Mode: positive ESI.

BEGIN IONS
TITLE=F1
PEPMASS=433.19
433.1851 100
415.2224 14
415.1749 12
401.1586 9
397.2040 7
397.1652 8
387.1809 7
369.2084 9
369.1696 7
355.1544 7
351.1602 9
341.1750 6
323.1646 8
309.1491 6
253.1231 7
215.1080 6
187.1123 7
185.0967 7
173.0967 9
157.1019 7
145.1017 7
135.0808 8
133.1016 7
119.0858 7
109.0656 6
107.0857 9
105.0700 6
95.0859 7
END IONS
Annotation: Fragments with one fitting formula: 135.0808 C9H11O+, 133.1016 C10H13+, 119.0858 C9H11+, 109.0656 C7H9O+, 107.0857 C8H11+, 105.0700 C8H9+, 95.0859 C7H11+. No formula scored well. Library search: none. RT = 424 s

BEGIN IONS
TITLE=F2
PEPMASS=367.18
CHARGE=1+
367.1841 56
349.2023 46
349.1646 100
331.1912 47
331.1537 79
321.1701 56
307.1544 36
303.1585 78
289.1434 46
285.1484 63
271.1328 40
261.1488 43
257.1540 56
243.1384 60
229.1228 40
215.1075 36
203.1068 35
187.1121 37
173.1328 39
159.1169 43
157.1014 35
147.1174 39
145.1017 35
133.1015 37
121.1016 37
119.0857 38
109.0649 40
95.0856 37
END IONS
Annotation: Reads as calcium adduct ion (CaC18H31O5+). Confidence 0.54. RT = 424 s

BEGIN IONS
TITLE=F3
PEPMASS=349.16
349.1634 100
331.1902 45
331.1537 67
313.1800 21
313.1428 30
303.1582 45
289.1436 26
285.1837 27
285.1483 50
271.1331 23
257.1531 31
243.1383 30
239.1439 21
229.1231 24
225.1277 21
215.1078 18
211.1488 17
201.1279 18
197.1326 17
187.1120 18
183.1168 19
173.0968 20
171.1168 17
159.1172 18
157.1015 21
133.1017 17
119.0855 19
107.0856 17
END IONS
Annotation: Reads as calcium adduct ion (CaC14H31NO4S+). Confidence 0.56. RT = 425 s

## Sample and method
Source given for the study: environmental samples
MS platform: Q Exactive
Material: seawater dissolved organic matter
Extract: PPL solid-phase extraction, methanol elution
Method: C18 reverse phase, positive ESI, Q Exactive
Latitude and longitude as deposited: 34.85 N, 121.45 W
Dataset: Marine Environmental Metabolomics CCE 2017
